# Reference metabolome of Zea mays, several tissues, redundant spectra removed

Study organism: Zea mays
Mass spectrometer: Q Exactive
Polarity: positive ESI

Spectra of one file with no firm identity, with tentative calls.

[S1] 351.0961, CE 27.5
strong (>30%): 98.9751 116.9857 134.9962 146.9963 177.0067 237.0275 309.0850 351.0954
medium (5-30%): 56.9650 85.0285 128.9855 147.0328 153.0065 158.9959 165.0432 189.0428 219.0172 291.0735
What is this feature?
Likely calcium adduct ion: CaC12H23O9+.

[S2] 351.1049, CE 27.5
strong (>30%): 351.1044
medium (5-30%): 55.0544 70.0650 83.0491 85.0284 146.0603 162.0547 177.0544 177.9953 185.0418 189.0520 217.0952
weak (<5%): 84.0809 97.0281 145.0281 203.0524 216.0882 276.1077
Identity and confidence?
Mass differences fit C6H10O5 to 189.0520. Low-mass fragments fit 97.0281 C5H5O2+, 85.0284 C4H5O2+, 84.0809 C5H10N+, 83.0491 C5H7O+, 70.0650 C4H8N+, 55.0544 C4H7+. Formula: undetermined. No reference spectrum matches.

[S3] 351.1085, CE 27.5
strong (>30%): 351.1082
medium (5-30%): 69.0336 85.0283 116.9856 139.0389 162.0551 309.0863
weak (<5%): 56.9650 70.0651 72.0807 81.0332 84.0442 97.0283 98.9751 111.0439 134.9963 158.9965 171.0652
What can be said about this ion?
Ion formula probably C18H15N4O4+.
Annotated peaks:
- 69.0336 = C4H5O+
- 70.0651 = C4H8N+
- 81.0332 = C5H5O+
- 84.0442 = C4H6NO+
- 85.0283 = C4H5O2+
- 97.0283 = C5H5O2+
- 111.0439 = C6H7O2+
- 139.0389 = C7H7O3+
- 162.0551 = C9H8NO2+
- 309.0863 = C17H13N2O4+
- 351.1082 = C18H15N4O4+ precursor

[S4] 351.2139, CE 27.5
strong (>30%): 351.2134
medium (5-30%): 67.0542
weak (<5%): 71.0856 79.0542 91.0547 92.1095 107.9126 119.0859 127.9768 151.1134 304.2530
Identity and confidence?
Low-mass fragments fit 119.0859 C9H11+, 79.0542 C6H7+, 71.0856 C5H11+, 67.0542 C5H7+. Formula: undetermined. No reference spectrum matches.

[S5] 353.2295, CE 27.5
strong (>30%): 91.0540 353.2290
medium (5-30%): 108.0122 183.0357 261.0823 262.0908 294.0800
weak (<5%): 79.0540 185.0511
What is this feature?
Ion formula probably C18H34NaO5+. This spectrum alone may not be enough to confirm it.
Annotated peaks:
- 91.0540 = C7H7+
- 353.2290 = C18H34NaO5+ precursor

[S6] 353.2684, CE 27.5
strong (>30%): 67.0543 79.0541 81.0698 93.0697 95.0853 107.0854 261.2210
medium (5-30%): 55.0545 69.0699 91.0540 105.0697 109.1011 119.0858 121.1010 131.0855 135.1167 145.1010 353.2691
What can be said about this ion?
A weak lead: MG 18:3, C21H36O4, [M+H]+.
Annotated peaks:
- 55.0545 = C4H7+
- 67.0543 = C5H7+
- 69.0699 = C5H9+
- 79.0541 = C6H7+
- 81.0698 = C6H9+
- 91.0540 = C7H7+
- 93.0697 = C7H9+
- 95.0853 = C7H11+
- 105.0697 = C8H9+
- 107.0854 = C8H11+
- 109.1011 = C8H13+
- 119.0858 = C9H11+
- 121.1010 = C9H13+
- 131.0855 = C10H11+
- 135.1167 = C10H15+
- 145.1010 = C11H13+
- 261.2210 = C18H29O+
- 353.2691 = C21H37O4+ precursor

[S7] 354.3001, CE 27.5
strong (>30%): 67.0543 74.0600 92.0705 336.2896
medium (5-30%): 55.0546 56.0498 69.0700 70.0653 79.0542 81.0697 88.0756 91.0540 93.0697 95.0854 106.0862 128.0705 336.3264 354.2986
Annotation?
Probably FA 18:2 amide of serinol, C21H39NO3, as [M+H]+.
Annotated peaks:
- 55.0546 = C4H7+
- 56.0498 = C3H6N+
- 67.0543 = C5H7+
- 69.0700 = C5H9+
- 70.0653 = C4H8N+
- 74.0600 = C3H8NO+
- 79.0542 = C6H7+
- 81.0697 = C6H9+
- 88.0756 = C4H10NO+
- 91.0540 = C7H7+
- 92.0705 = C3H10NO2+
- 93.0697 = C7H9+
- 95.0854 = C7H11+
- 106.0862 = C4H12NO2+
- 128.0705 = C6H10NO2+
- 336.2896 = C21H38NO2+
- 354.2986 = C21H40NO3+ precursor

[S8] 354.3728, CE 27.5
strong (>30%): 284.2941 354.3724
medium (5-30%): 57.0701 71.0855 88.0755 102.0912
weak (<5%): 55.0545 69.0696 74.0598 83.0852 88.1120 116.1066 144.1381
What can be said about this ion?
Likely formula C23H47NO ([M+H]+, ion C23H48NO+).
Annotated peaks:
- 57.0701 = C4H9+
- 71.0855 = C5H11+
- 74.0598 = C3H8NO+
- 88.0755 = C4H10NO+
- 102.0912 = C5H12NO+
- 116.1066 = C6H14NO+
- 284.2941 = C18H38NO+
- 354.3724 = C23H48NO+ precursor
Chance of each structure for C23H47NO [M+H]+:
- 0.30 amylamine-C18:0, CCCCCCCCCCCCCCCCCC(=O)NCCCCC
- 0.14 N-(3-methylbutyl)octadecanamide, CCCCCCCCCCCCCCCCCC(=O)NCCC(C)C
- 0.05 CCCCCNC(=O)CCCCCCCCCCCCCCC(C)C (in silico)
- 0.04 CCCCCCCCCCCCCCCCCC(=O)NCC(C)CC (in silico)
- 0.47 other

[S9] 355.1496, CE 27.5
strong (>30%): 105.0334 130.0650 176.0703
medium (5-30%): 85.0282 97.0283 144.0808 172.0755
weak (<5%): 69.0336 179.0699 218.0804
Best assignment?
Likely N-glucopyranosyl indole-3-acetic acid, O=C(O)Cc1cn(C2OC(CO)C(O)C(O)C2O)c2ccccc12 (C16H19NO7, [M+NH4]+).
Annotated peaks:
- 69.0336 = C4H5O+
- 85.0282 = C4H5O2+
- 97.0283 = C5H5O2+
- 105.0334 = C7H5O+
- 130.0650 = C9H8N+ indolylmethyl (quinolinium)
- 144.0808 = C10H10N+
- 172.0755 = C11H10NO+
- 176.0703 = C10H10NO2+ (*n1cc(CC(=O)O)c2ccccc21)
- 179.0699 = C10H11O3+
- 218.0804 = C12H12NO3+
Chance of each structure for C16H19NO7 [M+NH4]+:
- 0.74 N-glucopyranosyl indole-3-acetic acid, O=C(O)Cc1cn(C2OC(CO)C(O)C(O)C2O)c2ccccc12
- 0.05 Iaa-glucose, O=C(Cc1c[nH]c2ccccc12)OC1OC(CO)C(O)C(O)C1O
- 0.21 other

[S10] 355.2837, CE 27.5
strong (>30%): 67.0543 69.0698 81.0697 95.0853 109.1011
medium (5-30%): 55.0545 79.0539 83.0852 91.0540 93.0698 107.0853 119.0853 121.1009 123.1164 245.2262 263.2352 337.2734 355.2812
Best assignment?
Likely formula C21H38O4 ([M+H]+, ion C21H39O4+).
Annotated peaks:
- 55.0545 = C4H7+
- 67.0543 = C5H7+
- 69.0698 = C5H9+
- 79.0539 = C6H7+
- 81.0697 = C6H9+
- 83.0852 = C6H11+
- 91.0540 = C7H7+
- 93.0698 = C7H9+
- 95.0853 = C7H11+
- 107.0853 = C8H11+
- 109.1011 = C8H13+
- 119.0853 = C9H11+
- 121.1009 = C9H13+
- 123.1164 = C9H15+
- 245.2262 = C18H29+
- 337.2734 = C21H37O3+
- 355.2812 = C21H39O4+ precursor

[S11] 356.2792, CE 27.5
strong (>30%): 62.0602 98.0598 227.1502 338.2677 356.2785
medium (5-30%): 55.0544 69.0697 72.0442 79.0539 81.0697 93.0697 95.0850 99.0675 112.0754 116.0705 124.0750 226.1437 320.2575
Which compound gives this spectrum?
A weak lead: NAE 18:2;O2, C20H37NO4, [M+H]+.
Annotated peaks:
- 55.0544 = C4H7+
- 62.0602 = C2H8NO+
- 69.0697 = C5H9+
- 72.0442 = C3H6NO+
- 79.0539 = C6H7+
- 81.0697 = C6H9+
- 93.0697 = C7H9+
- 95.0850 = C7H11+
- 98.0598 = C5H8NO+
- 112.0754 = C6H10NO+
- 116.0705 = C5H10NO2+
- 124.0750 = C7H10NO+
- 226.1437 = C12H20NO3+
- 320.2575 = C20H34NO2+
- 338.2677 = C20H36NO3+
- 356.2785 = C20H38NO4+ precursor

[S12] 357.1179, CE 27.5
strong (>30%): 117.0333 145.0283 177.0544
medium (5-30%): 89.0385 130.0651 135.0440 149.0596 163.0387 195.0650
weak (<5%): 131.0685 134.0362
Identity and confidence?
Likely Feruloyl Hexoside, COc1cc(C=CC(=O)OC2OC(CO)C(O)C(O)C2O)ccc1O or a close isomer (C16H20O9, [M+H]+). Class: Cinnamic acids and derivatives.
Annotated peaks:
- 89.0385 = C7H5+
- 117.0333 = C8H5O+
- 135.0440 = C8H7O2+
- 145.0283 = C9H5O2+
- 149.0596 = C9H9O2+
- 163.0387 = C9H7O3+
- 177.0544 = C10H9O3+
- 195.0650 = C10H11O4+
Chance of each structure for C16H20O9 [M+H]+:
- 0.12 Feruloyl Hexoside, COc1cc(C=CC(=O)OC2OC(CO)C(O)C(O)C2O)ccc1O
- 0.04 COc1cc(C=CC(=O)O)ccc1OC1OC(CO)C(O)C(O)C1O
- 0.84 other

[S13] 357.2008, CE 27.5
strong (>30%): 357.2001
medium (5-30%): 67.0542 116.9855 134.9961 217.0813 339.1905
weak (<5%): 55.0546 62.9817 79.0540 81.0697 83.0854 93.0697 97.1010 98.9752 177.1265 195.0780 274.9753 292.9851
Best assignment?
Mass differences fit H2O to 339.1905. Low-mass fragments fit 97.1010 C7H13+, 93.0697 C7H9+, 83.0854 C6H11+, 81.0697 C6H9+, 79.0540 C6H7+, 67.0542 C5H7+, 55.0546 C4H7+. Formula: undetermined. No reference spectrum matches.

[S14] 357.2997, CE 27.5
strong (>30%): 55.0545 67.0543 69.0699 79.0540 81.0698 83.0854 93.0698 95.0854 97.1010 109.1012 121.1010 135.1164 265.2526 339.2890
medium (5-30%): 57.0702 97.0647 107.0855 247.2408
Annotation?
A weak lead: MG 18:1, C21H40O4, [M+H]+.
Annotated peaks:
- 55.0545 = C4H7+
- 57.0702 = C4H9+
- 67.0543 = C5H7+
- 69.0699 = C5H9+
- 79.0540 = C6H7+
- 81.0698 = C6H9+
- 83.0854 = C6H11+
- 93.0698 = C7H9+
- 95.0854 = C7H11+
- 97.0647 = C6H9O+
- 97.1010 = C7H13+
- 107.0855 = C8H11+
- 109.1012 = C8H13+
- 121.1010 = C9H13+
- 135.1164 = C10H15+
- 247.2408 = C18H31+
- 265.2526 = C18H33O+
- 339.2890 = C21H39O3+

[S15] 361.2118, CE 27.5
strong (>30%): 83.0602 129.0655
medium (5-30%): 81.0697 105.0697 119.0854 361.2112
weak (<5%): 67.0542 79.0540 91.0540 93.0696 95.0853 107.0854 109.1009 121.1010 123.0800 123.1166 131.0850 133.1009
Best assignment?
Likely formula C20H28N2O4 ([M+H]+, ion C20H29N2O4+).
Annotated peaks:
- 81.0697 = C6H9+
- 83.0602 = C4H7N2+
- 95.0853 = C7H11+
- 105.0697 = C8H9+
- 119.0854 = C9H11+
- 121.1010 = C9H13+
- 123.1166 = C9H15+
- 129.0655 = C5H9N2O2+
- 361.2112 = C20H29N2O4+ precursor

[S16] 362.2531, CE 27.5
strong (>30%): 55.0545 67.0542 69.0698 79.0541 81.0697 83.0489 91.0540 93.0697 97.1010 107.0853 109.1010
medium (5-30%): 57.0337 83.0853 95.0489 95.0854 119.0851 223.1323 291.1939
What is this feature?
Likely formula C18H32O6 ([M+NH4]+, ion C18H36NO6+).
Annotated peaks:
- 55.0545 = C4H7+
- 57.0337 = C3H5O+
- 67.0542 = C5H7+
- 69.0698 = C5H9+
- 79.0541 = C6H7+
- 81.0697 = C6H9+
- 83.0489 = C5H7O+
- 83.0853 = C6H11+
- 91.0540 = C7H7+
- 93.0697 = C7H9+
- 95.0489 = C6H7O+
- 95.0854 = C7H11+
- 97.1010 = C7H13+
- 107.0853 = C8H11+
- 109.1010 = C8H13+
- 119.0851 = C9H11+

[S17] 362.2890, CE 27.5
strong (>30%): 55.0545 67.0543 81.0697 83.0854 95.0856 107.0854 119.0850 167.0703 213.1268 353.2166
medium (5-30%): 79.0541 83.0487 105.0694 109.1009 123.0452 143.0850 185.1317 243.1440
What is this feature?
Low-mass fragments fit 143.0850 C11H11+, 119.0850 C9H11+, 109.1009 C8H13+, 107.0854 C8H11+, 105.0694 C8H9+, 95.0856 C7H11+, 83.0854 C6H11+, 83.0487 C5H7O+, 81.0697 C6H9+, 79.0541 C6H7+, 67.0543 C5H7+, 55.0545 C4H7+. Ranked ion formulas (unconfirmed): C19H40NO5+ (78% of fragment height). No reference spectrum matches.

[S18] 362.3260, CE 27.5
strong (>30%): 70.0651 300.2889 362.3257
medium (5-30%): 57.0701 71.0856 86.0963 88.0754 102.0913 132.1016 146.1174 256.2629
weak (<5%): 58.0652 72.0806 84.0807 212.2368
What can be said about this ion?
[M+H]+ of C20H43NO4; a weak lead is CCCCCCCCCCCCN(CCOCCO)CCOCCO or something close to it. Class: Organonitrogen compounds.
Annotated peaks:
- 57.0701 = C4H9+
- 58.0652 = C3H8N+
- 70.0651 = C4H8N+
- 71.0856 = C5H11+
- 72.0806 = C4H10N+
- 84.0807 = C5H10N+
- 86.0963 = C5H12N+
- 88.0754 = C4H10NO+
- 102.0913 = C5H12NO+
- 132.1016 = C6H14NO2+
- 146.1174 = C7H16NO2+
- 212.2368 = C14H30N+
- 256.2629 = C16H34NO+
- 300.2889 = C18H38NO2+
- 362.3257 = C20H44NO4+ precursor
Chance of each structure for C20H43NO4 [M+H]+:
- 0.64 CCCCCCCCCCCCN(CCOCCO)CCOCCO
- 0.36 other

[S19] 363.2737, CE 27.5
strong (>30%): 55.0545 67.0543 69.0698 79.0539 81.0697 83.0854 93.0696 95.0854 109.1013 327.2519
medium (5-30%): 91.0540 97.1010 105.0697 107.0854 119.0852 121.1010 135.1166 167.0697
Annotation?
Probably MG 16:0;O2, C19H38O6, as [M+H]+.
Annotated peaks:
- 55.0545 = C4H7+
- 67.0543 = C5H7+
- 69.0698 = C5H9+
- 79.0539 = C6H7+
- 81.0697 = C6H9+
- 83.0854 = C6H11+
- 91.0540 = C7H7+
- 93.0696 = C7H9+
- 95.0854 = C7H11+
- 97.1010 = C7H13+
- 105.0697 = C8H9+
- 107.0854 = C8H11+
- 109.1013 = C8H13+
- 119.0852 = C9H11+
- 121.1010 = C9H13+
- 135.1166 = C10H15+
- 167.0697 = C9H11O3+
- 327.2519 = C19H35O4+

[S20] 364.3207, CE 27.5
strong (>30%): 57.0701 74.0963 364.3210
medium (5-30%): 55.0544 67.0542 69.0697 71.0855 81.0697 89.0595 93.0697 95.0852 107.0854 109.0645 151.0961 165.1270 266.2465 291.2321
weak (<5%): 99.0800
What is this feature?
A weak lead: FA 19:3;O amide of isobutylamine, C23H41NO2, [M+H]+.
Annotated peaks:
- 55.0544 = C4H7+
- 57.0701 = C4H9+
- 67.0542 = C5H7+
- 69.0697 = C5H9+
- 71.0855 = C5H11+
- 74.0963 = C4H12N+
- 81.0697 = C6H9+
- 93.0697 = C7H9+
- 95.0852 = C7H11+
- 99.0800 = C6H11O+
- 107.0854 = C8H11+
- 109.0645 = C7H9O+
- 165.1270 = C11H17O+
- 266.2465 = C17H32NO+
- 291.2321 = C19H31O2+
- 364.3210 = C23H42NO2+ precursor

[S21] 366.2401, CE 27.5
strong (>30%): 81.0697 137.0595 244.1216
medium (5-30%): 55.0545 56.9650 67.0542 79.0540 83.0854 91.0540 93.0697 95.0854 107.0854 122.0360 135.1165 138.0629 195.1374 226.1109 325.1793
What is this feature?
Low-mass fragments fit 137.0595 C8H9O2+, 135.1165 C10H15+, 107.0854 C8H11+, 95.0854 C7H11+, 93.0697 C7H9+, 91.0540 C7H7+, 83.0854 C6H11+, 81.0697 C6H9+, 79.0540 C6H7+, 67.0542 C5H7+, 55.0545 C4H7+. Ranked ion formulas (unconfirmed): C17H37NO5P+ (74% of fragment height). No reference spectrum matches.

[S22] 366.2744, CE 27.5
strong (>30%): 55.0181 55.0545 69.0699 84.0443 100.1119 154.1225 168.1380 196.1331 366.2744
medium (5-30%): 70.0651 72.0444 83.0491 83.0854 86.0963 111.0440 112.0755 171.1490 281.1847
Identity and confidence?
Ion formula probably C20H36N3O3+.
Annotated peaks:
- 55.0181 = C3H3O+
- 55.0545 = C4H7+
- 69.0699 = C5H9+
- 70.0651 = C4H8N+
- 72.0444 = C3H6NO+
- 83.0491 = C5H7O+
- 83.0854 = C6H11+
- 84.0443 = C4H6NO+
- 86.0963 = C5H12N+
- 100.1119 = C6H14N+
- 111.0440 = C6H7O2+
- 112.0755 = C6H10NO+
- 154.1225 = C9H16NO+
- 168.1380 = C10H18NO+
- 171.1490 = C9H19N2O+
- 196.1331 = C11H18NO2+
- 281.1847 = C15H25N2O3+
- 366.2744 = C20H36N3O3+ precursor

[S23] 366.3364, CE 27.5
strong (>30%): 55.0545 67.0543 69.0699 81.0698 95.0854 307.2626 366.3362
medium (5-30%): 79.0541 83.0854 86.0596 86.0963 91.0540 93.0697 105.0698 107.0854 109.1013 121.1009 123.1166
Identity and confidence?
A weak lead: FA 18:2 ester of choline, C23H44NO2, [M]+.
Annotated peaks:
- 55.0545 = C4H7+
- 67.0543 = C5H7+
- 69.0699 = C5H9+
- 79.0541 = C6H7+
- 81.0698 = C6H9+
- 83.0854 = C6H11+
- 86.0596 = C4H8NO+
- 86.0963 = C5H12N+
- 91.0540 = C7H7+
- 93.0697 = C7H9+
- 95.0854 = C7H11+
- 105.0698 = C8H9+
- 107.0854 = C8H11+
- 109.1013 = C8H13+
- 121.1009 = C9H13+
- 123.1166 = C9H15+
- 307.2626 = C20H35O2+
- 366.3362 = C23H44NO2+ precursor

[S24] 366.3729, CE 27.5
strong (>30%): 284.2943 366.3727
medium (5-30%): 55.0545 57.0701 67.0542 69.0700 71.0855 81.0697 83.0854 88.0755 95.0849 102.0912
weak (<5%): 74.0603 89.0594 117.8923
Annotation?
Likely N-cyclohexyloctadecanamide, CCCCCCCCCCCCCCCCCC(=O)NC1CCCCC1 or a close isomer (C24H47NO, [M+H]+).
Annotated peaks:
- 55.0545 = C4H7+
- 57.0701 = C4H9+
- 67.0542 = C5H7+
- 69.0700 = C5H9+
- 71.0855 = C5H11+
- 81.0697 = C6H9+
- 83.0854 = C6H11+
- 88.0755 = C4H10NO+
- 95.0849 = C7H11+
- 102.0912 = C5H12NO+
- 284.2943 = C18H38NO+
- 366.3727 = C24H48NO+ precursor
Chance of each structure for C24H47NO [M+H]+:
- 0.70 N-cyclohexyloctadecanamide, CCCCCCCCCCCCCCCCCC(=O)NC1CCCCC1
- 0.30 other

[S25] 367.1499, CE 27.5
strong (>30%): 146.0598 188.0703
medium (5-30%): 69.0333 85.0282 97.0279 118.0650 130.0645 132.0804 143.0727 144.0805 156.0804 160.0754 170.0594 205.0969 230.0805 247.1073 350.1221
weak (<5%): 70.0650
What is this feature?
[M+H]+ of C17H22N2O7; a weak lead is 1-beta-D-Glucopyranosyl-L-tryptophan, NC(Cc1cn(C2OC(CO)C(O)C(O)C2O)c2ccccc12)C(=O)O or something close to it.
Annotated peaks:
- 69.0333 = C4H5O+
- 70.0650 = C4H8N+
- 85.0282 = C4H5O2+
- 97.0279 = C5H5O2+
- 118.0650 = C8H8N+
- 130.0645 = C9H8N+
- 132.0804 = C9H10N+
- 144.0805 = C10H10N+
- 146.0598 = C9H8NO+
- 156.0804 = C11H10N+
- 160.0754 = C10H10NO+
- 170.0594 = C11H8NO+
- 188.0703 = C11H10NO2+
- 205.0969 = C11H13N2O2+
- 230.0805 = C13H12NO3+
- 247.1073 = C13H15N2O3+
- 350.1221 = C17H20NO7+
Chance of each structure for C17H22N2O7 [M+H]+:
- 0.29 Tryptophan 2-C-mannoside, NC(Cc1c(C2OC(CO)C(O)C(O)C2O)[nH]c2ccccc12)C(=O)O
- 0.09 1-beta-D-Glucopyranosyl-L-tryptophan, NC(Cc1cn(C2OC(CO)C(O)C(O)C2O)c2ccccc12)C(=O)O
- 0.04 NC(Cc1c[nH]c2ccccc12)C(=O)OC1C(O)OC(CO)C(O)C1O
- 0.58 other
